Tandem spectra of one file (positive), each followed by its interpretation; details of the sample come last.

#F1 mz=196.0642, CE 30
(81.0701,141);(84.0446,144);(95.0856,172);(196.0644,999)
Best ion formula, uncertain: C6H14NO4S+. A better scan would help confirm this. The spectrum may be mixed. Observed at 3.8 min.
Peak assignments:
  81.0701 C6H9+
  84.0446 C4H6NO+
  196.0644 C6H14NO4S+ (precursor)

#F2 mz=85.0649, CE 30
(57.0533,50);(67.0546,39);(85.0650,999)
Best ion formula, uncertain: C5H9O+. Observed at 3.8 min.

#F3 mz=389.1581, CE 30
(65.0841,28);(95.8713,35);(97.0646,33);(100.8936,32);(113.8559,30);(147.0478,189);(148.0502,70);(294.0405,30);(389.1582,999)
Ion formula C16H30KO8+; adduct and structure open. Another ion of the same compound would help confirm this. Observed at 3.9 min.

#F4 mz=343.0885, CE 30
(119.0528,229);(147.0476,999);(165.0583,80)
Ranked ion formulas (unconfirmed): C12H23O7S2+ 0.33. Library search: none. Observed at 3.9 min.

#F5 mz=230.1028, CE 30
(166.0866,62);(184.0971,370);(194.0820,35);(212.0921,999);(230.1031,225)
[M+H]+ of C10H15NO5, probably 1-(4-carboxybutanoyl)pyrrolidine-2-carboxylic acid, O=C(O)CCCC(=O)N1CCCC1C(=O)O. Likely class: Carboxylic acids and derivatives. Observed at 3.9 min.
Peak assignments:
  166.0866 C9H12NO2+
  184.0971 C9H14NO3+
  212.0921 C10H14NO4+
  230.1031 C10H16NO5+ (precursor)
Chance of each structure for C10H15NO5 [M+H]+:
  1-(4-carboxybutanoyl)pyrrolidine-2-carboxylic acid, O=C(O)CCCC(=O)N1CCCC1C(=O)O (0.70)
  1-[(3R)-3-carboxybutanoyl]pyrrolidine-2-carboxylic acid, CC(CC(=O)N1CCCC1C(=O)O)C(=O)O (0.03)
  none of these (0.27)

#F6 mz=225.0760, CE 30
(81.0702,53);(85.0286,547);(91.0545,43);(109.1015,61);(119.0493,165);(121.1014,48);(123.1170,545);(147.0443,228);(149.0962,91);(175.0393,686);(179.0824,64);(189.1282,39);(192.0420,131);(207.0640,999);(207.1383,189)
Tentatively Sinapic acid, COc1cc(C=CC(=O)O)cc(OC)c1O (C11H12O5, [M+H]+). The spectrum may be mixed. Observed at 3.9 min.
Peak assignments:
  81.0702 C6H9+
  85.0286 C4H5O2+
  91.0545 C7H7+
  109.1015 C8H13+
  119.0493 C8H7O+
  147.0443 C9H7O2+
  175.0393 C10H7O3+
  192.0420 C10H8O4+•
Chance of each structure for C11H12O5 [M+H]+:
  Sinapic acid, COc1cc(C=CC(=O)O)cc(OC)c1O (0.65)
  none of these (0.35)

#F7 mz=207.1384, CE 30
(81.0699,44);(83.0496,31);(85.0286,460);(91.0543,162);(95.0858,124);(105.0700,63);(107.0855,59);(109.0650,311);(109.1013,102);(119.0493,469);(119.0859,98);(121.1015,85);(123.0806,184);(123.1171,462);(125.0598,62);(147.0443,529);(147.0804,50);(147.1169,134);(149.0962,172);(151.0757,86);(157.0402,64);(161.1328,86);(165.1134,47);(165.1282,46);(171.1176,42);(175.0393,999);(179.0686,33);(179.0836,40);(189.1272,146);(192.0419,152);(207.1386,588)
Ion formula C13H19O2+; adduct and structure open. Observed at 3.9 min.
Peak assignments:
  81.0699 C6H9+
  85.0286 C4H5O2+
  91.0543 C7H7+
  95.0858 C7H11+
  105.0700 C8H9+
  107.0855 C8H11+
  109.0650 C7H9O+
  109.1013 C8H13+
  119.0493 C8H7O+
  119.0859 C9H11+
  121.1015 C9H13+
  123.0806 C8H11O+
  123.1171 C9H15+
  125.0598 C7H9O2+
  147.0804 C10H11O+
  147.1169 C11H15+
  149.0962 C10H13O+
  151.0757 C9H11O2+
  161.1328 C12H17+
  165.1282 C11H17O+
  171.1176 C13H15+
  189.1272 C13H17O+
  207.1386 C13H19O2+ (precursor)

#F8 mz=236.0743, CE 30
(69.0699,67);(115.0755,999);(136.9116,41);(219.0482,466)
[M+NH4]+ of C12H10O2S, probably Diphenylsulfone, O=S(=O)(c1ccccc1)c1ccccc1. Observed at 3.9 min.
Peak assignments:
  69.0699 C5H9+
  115.0755 C6H11O2+
  219.0482 C12H11O2S+
Chance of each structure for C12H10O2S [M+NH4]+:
  Diphenylsulfone, O=S(=O)(c1ccccc1)c1ccccc1 (0.86)
  none of these (0.14)

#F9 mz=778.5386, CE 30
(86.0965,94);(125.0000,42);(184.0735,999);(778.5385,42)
Best ion formula, uncertain: C42H78NNaO8P+. Another ion of the same compound would help confirm this. Observed at 3.8 min.
Peak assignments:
  86.0965 C5H12N+
  778.5385 C42H78NNaO8P+ (precursor)

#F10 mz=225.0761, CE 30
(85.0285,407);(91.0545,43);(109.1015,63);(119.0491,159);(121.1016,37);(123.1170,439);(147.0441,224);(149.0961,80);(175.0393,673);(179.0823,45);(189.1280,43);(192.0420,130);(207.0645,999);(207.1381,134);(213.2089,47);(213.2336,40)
Tentatively Sinapic acid, COc1cc(C=CC(=O)O)cc(OC)c1O (C11H12O5, [M+H]+). The spectrum may be mixed. Observed at 3.8 min.
Peak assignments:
  85.0285 C4H5O2+
  91.0545 C7H7+
  109.1015 C8H13+
  119.0491 C8H7O+
  147.0441 C9H7O2+
  175.0393 C10H7O3+
  192.0420 C10H8O4+•
  207.0645 C11H11O4+
Chance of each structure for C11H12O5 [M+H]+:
  Sinapic acid, COc1cc(C=CC(=O)O)cc(OC)c1O (0.65)
  none of these (0.35)

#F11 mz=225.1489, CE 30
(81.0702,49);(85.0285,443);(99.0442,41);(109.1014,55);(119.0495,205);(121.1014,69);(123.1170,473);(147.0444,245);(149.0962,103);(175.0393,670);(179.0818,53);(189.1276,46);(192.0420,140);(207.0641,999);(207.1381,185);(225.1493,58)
C13H21O3+; most likely C13H20O3 as [M+H]+. No structure assigned. Some main peaks are unassigned, so the spectrum may be mixed. The spectrum may be mixed. Observed at 3.9 min.

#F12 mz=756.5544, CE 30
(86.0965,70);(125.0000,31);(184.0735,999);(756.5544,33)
C42H79NO8P+; most likely C42H78NO8P as [M+H]+. No structure assigned. Likely class: Glycerophospholipids. Observed at 3.9 min.
Peak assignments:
  86.0965 C5H12N+
  184.0735 C5H15NO4P+
  756.5544 C42H79NO8P+ (precursor)

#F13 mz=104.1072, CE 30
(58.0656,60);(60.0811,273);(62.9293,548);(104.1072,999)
[M]+ of C5H14NO, probably Choline, C[N+](C)(C)CCO. Observed at 3.9 min.

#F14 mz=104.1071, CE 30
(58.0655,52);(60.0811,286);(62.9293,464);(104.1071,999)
[M]+ of C5H14NO, probably Choline, C[N+](C)(C)CCO. Observed at 3.8 min.

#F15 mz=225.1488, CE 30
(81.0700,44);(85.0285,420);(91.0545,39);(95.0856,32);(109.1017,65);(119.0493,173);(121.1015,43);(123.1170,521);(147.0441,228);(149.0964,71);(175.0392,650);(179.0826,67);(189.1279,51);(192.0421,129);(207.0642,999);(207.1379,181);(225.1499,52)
C13H21O3+; most likely C13H20O3 as [M+H]+. No structure assigned. Some main peaks are unassigned, so the spectrum may be mixed. The spectrum may be mixed. Observed at 3.8 min.

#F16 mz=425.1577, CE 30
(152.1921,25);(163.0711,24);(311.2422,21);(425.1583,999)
Best ion formula, uncertain: C22H26NaO7+. A better scan would help confirm this. Observed at 3.9 min.

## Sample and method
Source: Arabidopsis thaliana
Mass spectrometer: Thermo Q Exactive HF hybrid Orbitrap
Material: plant tissue
Method: HILIC amide, positive mode
Data set: Arabidopsis Nit1 knockout metabolomics
Repository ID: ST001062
